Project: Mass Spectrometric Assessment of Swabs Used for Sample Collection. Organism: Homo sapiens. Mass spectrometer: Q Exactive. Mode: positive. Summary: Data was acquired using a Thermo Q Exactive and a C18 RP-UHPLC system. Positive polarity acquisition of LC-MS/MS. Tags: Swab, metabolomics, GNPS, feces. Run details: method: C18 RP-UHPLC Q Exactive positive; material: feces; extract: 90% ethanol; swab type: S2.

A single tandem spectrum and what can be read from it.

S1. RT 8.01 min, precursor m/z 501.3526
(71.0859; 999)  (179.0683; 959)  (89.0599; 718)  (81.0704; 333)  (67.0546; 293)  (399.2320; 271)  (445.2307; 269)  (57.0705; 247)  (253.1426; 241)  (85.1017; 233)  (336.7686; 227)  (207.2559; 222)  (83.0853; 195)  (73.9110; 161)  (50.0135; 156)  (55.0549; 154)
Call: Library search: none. Formula: undetermined. By mass alone: 89.0599 C4H9O2+, 85.1017 C6H13+, 83.0853 C6H11+, 81.0704 C6H9+, 71.0859 C5H11+, 67.0546 C5H7+, 57.0705 C4H9+, 55.0549 C4H7+. Possible markers: 89.0599 (polyethylene glycol unit).
